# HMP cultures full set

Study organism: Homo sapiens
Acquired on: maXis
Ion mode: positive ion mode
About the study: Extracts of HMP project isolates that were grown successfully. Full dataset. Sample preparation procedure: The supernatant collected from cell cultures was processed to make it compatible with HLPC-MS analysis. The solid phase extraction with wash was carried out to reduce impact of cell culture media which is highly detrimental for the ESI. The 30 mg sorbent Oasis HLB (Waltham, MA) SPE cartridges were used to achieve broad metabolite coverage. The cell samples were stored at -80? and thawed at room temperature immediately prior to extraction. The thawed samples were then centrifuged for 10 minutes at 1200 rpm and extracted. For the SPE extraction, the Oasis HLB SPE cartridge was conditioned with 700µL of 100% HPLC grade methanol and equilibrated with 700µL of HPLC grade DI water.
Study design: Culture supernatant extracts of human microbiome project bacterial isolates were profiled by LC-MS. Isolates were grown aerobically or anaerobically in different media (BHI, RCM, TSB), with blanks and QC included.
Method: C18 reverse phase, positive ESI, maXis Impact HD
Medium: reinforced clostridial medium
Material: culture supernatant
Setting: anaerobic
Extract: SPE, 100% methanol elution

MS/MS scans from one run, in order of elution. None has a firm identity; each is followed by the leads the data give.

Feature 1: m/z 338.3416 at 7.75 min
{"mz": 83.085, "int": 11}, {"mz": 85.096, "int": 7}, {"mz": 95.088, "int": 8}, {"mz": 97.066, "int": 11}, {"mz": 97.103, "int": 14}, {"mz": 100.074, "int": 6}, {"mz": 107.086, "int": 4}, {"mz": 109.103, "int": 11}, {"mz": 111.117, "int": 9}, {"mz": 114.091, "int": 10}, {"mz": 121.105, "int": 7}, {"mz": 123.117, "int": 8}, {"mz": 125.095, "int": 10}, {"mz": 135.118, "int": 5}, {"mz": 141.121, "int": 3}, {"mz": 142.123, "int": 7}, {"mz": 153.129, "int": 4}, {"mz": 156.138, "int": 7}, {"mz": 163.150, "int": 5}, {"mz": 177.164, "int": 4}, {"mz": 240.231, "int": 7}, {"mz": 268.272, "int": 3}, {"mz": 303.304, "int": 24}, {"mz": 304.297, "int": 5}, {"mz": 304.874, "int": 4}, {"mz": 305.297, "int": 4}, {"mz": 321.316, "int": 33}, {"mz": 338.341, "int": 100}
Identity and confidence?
Mass differences fit NH3 to 321.316, H2O + NH3 to 303.304. Main product ions: 321.316 C22H41O+, 303.304 C22H39+, 83.085 C6H11+. Tentatively the lipid FA 22:1 amide (C22H43NO, [M+H]+).

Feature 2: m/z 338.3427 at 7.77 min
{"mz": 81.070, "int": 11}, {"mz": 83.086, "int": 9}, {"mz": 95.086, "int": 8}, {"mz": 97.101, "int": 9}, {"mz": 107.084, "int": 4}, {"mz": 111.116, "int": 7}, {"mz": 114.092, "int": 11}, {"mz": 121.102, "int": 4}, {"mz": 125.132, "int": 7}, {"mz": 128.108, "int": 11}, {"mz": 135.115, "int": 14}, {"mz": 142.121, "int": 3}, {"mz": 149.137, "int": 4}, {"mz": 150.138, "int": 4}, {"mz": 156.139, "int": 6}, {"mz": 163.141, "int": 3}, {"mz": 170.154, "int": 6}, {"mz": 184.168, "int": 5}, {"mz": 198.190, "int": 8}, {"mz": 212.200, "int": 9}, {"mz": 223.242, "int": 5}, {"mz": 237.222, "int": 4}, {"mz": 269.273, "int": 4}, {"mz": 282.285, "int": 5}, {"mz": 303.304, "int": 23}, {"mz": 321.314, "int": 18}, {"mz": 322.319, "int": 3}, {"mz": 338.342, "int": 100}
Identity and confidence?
Mass differences fit NH3 to 321.314, H2O + NH3 to 303.304. Assigned ions: 321.314 C22H41O+, 303.304 C22H39+, 81.070 C6H9+. Tentatively the lipid FA 22:1 amide (C22H43NO, [M+H]+).

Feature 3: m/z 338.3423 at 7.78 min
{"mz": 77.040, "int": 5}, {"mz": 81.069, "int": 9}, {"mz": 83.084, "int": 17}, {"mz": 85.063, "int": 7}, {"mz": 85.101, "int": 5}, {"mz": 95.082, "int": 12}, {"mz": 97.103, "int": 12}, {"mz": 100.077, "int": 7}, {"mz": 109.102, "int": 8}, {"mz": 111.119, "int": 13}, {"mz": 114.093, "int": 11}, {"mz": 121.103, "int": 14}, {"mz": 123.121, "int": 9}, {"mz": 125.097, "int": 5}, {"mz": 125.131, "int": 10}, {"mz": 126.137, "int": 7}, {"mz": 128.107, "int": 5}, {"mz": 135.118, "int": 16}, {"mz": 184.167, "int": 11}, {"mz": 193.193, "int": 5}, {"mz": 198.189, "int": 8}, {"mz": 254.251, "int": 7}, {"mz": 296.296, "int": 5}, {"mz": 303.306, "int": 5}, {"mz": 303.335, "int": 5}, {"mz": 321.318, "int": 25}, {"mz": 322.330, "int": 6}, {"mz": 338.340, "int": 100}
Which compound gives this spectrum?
Mass differences fit H2O + NH3 to 303.306, C3H6 to 296.296. Peaks explained: 135.118 C10H15+, 109.102 C8H13+, 81.069 C6H9+. The ion is C22H44NO+.

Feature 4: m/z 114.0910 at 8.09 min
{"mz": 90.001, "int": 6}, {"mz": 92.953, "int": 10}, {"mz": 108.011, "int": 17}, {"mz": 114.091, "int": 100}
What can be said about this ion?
The ion is C6H12NO+.

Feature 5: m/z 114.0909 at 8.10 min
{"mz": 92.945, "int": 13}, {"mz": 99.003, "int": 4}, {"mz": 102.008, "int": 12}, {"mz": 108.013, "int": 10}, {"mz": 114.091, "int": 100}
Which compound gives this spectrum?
Ion formula probably C6H12NO+. This scan alone may not settle the call.

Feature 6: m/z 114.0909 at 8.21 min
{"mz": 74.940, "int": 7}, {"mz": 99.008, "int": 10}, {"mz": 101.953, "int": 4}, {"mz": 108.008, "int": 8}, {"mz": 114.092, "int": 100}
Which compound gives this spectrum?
Ion formula probably C6H12NO+.

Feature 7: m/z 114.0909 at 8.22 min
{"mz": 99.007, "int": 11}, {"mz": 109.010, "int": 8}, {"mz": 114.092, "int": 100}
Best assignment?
The ion is C6H12NO+. This scan alone may not settle the call.

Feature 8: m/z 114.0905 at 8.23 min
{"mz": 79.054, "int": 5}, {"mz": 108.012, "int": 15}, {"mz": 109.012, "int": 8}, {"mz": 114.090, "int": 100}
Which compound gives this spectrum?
Mass differences fit H2O + NH3 to 79.054. The ion is C6H12NO+. This scan alone may not settle the call.

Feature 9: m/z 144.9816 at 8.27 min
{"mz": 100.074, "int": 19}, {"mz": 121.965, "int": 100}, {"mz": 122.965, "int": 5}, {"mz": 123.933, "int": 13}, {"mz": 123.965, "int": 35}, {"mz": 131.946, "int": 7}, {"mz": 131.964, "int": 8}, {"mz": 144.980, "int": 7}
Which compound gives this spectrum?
Likely inorganic or metal-containing ion.

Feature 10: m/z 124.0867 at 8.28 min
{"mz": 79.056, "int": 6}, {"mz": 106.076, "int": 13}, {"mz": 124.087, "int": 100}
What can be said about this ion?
The ion is C6H10N3+. This scan alone may not settle the call.

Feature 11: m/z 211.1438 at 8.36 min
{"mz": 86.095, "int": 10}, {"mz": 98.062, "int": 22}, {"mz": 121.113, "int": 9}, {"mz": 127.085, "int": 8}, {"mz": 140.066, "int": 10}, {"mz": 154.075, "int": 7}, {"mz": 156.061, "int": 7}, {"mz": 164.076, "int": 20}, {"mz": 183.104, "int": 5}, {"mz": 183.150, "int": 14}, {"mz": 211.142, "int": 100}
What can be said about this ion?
Fragment formulas: 183.150 C10H19N2O+, 127.085 C6H11N2O+, 86.095 C5H12N+. Likely formula C11H18N2O2 ([M+H]+, ion C11H19N2O2+).

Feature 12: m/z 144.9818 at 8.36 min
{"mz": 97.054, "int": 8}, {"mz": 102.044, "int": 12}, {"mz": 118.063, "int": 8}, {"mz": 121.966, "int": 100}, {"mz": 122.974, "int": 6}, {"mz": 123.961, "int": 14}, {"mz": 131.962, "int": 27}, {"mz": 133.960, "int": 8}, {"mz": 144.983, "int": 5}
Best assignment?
Likely inorganic or metal-containing ion.

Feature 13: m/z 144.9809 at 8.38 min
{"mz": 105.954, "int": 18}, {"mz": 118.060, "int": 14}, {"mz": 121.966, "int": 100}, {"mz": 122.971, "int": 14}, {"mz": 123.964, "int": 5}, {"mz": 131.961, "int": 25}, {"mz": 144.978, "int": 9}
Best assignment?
Likely inorganic or metal-containing ion.

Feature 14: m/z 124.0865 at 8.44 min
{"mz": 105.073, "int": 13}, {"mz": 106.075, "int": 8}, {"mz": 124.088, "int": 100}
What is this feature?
The ion is C6H10N3+. This scan alone may not settle the call.

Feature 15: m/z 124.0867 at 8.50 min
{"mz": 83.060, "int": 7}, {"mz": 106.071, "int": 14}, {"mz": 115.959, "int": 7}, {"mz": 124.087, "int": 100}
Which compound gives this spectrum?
Ion formula probably C6H10N3+.

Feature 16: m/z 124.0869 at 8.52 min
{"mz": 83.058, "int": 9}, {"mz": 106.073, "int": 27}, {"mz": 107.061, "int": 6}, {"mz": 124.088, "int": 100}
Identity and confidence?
Ion formula probably C6H10N3+. This scan alone may not settle the call.

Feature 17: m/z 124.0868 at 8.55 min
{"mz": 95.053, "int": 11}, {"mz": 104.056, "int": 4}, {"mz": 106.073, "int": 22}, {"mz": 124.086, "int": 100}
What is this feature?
Likely formula C6H9N3 ([M+H]+, ion C6H10N3+).

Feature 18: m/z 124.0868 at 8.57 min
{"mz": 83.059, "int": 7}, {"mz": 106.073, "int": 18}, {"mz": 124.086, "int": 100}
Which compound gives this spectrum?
The ion is C6H10N3+. This scan alone may not settle the call.

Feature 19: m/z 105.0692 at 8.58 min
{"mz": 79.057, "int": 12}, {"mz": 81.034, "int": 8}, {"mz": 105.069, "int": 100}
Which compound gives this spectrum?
Ion formula probably C8H9+. This scan alone may not settle the call.
